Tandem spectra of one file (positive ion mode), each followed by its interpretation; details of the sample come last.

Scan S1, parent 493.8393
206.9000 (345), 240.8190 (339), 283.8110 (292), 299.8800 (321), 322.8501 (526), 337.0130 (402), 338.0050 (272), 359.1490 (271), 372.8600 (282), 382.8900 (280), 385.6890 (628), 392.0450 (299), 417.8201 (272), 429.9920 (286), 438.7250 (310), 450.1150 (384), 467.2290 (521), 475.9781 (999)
Likely inorganic or metal-containing ion. Confidence 0.65. It comes off at 2.9 min.

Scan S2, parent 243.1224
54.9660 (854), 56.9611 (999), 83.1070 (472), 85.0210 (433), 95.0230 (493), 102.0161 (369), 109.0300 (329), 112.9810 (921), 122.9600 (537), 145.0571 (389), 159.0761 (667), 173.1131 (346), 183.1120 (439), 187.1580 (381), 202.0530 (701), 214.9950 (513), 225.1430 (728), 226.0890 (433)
Formula: undetermined. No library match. It comes off at 2.9 min.

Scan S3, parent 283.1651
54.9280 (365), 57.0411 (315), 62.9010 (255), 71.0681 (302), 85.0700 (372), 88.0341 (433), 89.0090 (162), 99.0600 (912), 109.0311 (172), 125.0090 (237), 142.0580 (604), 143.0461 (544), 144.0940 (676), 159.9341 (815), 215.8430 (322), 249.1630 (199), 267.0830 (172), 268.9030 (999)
Best ion formula, uncertain: C14H23N2O4+. This scan alone may not settle the call. Some main peaks are unassigned, so the spectrum may be mixed. It comes off at 2.9 min.

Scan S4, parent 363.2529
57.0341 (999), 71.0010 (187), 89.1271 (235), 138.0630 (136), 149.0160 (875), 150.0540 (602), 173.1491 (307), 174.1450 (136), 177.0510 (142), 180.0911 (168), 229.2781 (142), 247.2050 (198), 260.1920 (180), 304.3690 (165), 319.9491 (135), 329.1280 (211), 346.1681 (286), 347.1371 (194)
Ion formula C22H35O4+; adduct and structure open. Some main peaks are unassigned, so the spectrum may be mixed. It comes off at 2.9 min.

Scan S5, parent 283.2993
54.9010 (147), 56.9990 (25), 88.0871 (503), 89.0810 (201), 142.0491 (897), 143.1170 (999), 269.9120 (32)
Formula: undetermined. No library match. It comes off at 2.9 min.

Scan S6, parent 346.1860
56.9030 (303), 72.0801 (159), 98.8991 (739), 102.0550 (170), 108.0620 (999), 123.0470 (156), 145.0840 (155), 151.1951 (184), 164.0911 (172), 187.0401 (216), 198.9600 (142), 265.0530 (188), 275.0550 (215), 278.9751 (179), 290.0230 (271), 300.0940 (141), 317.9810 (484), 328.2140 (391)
Formula: undetermined. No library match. It comes off at 2.9 min.

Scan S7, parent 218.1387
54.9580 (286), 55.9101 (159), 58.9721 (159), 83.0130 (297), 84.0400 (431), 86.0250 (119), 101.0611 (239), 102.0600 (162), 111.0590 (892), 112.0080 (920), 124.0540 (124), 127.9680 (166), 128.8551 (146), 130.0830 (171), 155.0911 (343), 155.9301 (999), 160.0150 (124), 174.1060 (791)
Best ion formula, uncertain: C10H20NO4+. Some main peaks are unassigned, so the spectrum may be mixed. It comes off at 2.9 min.

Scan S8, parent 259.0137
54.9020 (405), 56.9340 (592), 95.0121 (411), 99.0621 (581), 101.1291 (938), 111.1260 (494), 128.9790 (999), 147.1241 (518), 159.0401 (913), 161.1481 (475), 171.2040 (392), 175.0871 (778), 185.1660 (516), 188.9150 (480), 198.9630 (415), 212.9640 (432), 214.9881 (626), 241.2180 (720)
Formula: undetermined. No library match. It comes off at 2.9 min.

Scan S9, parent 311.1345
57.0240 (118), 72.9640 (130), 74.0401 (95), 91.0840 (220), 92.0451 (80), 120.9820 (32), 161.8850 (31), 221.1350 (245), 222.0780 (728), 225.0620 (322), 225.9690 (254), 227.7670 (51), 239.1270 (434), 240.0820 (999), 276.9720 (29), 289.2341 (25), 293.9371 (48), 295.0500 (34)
Likely siloxane background ion. This scan alone may not settle the call. Confidence 0.93. It comes off at 2.9 min.

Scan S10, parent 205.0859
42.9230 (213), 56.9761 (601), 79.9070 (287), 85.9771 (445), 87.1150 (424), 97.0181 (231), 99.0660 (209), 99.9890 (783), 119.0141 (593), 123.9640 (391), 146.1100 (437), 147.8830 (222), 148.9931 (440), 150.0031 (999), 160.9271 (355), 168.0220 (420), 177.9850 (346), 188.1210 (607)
Best ion formula, uncertain: C12H13O3+. Some main peaks are unassigned, so the spectrum may be mixed. It comes off at 2.9 min.

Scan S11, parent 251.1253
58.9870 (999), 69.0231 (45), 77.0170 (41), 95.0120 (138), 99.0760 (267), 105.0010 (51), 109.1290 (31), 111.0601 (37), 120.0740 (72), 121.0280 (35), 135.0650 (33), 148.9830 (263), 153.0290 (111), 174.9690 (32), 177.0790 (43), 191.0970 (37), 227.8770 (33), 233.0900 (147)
Best ion formula, uncertain: C12H20NaO4+. Another ion of the same compound would help confirm this. Some main peaks are unassigned, so the spectrum may be mixed. It comes off at 2.9 min.

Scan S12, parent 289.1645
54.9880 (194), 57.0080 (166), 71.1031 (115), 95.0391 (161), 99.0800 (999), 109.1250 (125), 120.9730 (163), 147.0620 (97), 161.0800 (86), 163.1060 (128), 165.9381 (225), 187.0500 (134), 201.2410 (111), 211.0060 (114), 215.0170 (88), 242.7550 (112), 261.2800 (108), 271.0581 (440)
Best ion formula, uncertain: C14H25O6+. It comes off at 2.9 min.

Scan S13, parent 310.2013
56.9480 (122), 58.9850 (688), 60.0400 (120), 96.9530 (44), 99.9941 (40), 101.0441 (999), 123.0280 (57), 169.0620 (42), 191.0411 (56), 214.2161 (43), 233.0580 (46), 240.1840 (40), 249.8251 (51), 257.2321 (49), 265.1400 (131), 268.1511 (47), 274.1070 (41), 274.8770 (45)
Best ion formula, uncertain: C17H28NO4+. Some main peaks are unassigned, so the spectrum may be mixed. It comes off at 2.9 min.

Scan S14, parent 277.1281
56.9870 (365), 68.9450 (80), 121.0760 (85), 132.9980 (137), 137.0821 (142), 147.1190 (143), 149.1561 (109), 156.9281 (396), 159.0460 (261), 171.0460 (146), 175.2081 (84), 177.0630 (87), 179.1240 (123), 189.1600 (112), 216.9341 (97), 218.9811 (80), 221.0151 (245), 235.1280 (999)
Formula: undetermined. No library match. It comes off at 2.9 min.

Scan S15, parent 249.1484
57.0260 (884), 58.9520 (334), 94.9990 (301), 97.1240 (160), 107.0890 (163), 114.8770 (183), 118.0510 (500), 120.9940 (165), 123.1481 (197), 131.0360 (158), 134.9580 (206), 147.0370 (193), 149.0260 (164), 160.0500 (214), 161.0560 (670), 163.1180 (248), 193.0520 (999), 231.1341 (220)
Best ion formula, uncertain: C15H21O3+. Some main peaks are unassigned, so the spectrum may be mixed. It comes off at 2.9 min.

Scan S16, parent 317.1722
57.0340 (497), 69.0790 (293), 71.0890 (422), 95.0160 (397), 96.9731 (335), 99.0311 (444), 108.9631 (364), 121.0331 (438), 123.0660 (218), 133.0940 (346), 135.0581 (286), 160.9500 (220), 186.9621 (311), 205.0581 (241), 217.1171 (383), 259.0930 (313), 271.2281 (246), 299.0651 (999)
Formula: undetermined. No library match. It comes off at 3.0 min.

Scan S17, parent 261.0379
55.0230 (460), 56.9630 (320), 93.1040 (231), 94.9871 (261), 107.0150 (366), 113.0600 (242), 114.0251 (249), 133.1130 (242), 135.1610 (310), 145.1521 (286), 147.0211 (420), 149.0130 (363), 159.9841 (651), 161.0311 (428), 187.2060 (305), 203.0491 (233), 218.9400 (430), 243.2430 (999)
Formula: undetermined. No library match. It comes off at 3.0 min.

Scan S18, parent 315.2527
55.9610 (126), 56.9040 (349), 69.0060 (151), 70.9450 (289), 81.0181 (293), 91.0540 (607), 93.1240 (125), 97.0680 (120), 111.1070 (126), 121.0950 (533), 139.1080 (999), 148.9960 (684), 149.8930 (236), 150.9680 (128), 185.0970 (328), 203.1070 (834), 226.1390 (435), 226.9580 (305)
Best ion formula, uncertain: C18H35O4+. The call may need more than this one scan. Some main peaks are unassigned, so the spectrum may be mixed. It comes off at 3.0 min.

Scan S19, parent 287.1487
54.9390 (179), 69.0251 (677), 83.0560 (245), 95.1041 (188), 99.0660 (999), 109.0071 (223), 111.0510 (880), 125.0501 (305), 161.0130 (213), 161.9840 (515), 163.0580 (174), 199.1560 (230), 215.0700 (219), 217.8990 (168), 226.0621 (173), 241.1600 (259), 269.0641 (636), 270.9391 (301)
Formula: undetermined. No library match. It comes off at 3.0 min.

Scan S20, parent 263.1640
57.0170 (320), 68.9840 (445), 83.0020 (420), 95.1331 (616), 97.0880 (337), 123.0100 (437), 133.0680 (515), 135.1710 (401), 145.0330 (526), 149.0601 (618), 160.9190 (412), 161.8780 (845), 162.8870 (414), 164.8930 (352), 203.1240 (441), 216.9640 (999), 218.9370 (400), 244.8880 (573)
Best ion formula, uncertain: C16H23O3+. Some main peaks are unassigned, so the spectrum may be mixed. It comes off at 3.0 min.

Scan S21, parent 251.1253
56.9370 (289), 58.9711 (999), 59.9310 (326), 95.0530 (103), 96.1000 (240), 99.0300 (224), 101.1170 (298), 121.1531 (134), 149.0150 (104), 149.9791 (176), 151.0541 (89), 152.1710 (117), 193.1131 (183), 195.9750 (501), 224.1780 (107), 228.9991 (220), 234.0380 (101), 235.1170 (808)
Best ion formula, uncertain: C12H20NaO4+. Another ion of the same compound would help confirm this. Some main peaks are unassigned, so the spectrum may be mixed. It comes off at 3.0 min.

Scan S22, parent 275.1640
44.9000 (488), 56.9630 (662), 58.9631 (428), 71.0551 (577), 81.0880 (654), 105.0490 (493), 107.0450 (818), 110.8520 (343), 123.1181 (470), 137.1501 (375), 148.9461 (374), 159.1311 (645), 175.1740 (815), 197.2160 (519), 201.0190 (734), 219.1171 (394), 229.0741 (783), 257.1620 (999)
Best ion formula, uncertain: C17H23O3+. Some main peaks are unassigned, so the spectrum may be mixed. It comes off at 3.0 min.

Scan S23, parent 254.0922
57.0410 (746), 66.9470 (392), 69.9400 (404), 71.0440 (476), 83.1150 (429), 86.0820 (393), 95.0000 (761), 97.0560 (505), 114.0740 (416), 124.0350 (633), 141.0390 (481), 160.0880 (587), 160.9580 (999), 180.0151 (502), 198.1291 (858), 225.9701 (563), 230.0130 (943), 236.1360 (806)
Formula: undetermined. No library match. It comes off at 3.0 min.

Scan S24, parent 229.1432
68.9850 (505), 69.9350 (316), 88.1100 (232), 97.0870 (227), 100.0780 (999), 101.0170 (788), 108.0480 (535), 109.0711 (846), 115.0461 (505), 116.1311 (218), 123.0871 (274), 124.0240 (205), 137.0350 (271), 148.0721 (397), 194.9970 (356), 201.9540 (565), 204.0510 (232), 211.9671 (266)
Best ion formula, uncertain: C12H21O4+. Another ion of the same compound would help confirm this. Some main peaks are unassigned, so the spectrum may be mixed. It comes off at 3.0 min.

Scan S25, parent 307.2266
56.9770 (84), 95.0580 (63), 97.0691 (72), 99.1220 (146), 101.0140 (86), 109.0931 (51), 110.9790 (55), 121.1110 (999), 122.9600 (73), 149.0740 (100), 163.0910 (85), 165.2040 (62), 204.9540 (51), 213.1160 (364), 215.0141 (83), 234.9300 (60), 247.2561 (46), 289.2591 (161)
Best ion formula, uncertain: C19H31O3+. This scan alone may not settle the call. Some main peaks are unassigned, so the spectrum may be mixed. It comes off at 3.0 min.

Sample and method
Sample origin: Homo sapiens
Instrument: Orbitrap Eclipse
Material: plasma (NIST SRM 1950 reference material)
Method: MS/MS in quadrupole linear ion trap
Study: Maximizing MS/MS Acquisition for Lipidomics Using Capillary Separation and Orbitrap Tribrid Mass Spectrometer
Keywords: lipidomics, nanoLC, tribrid instrument
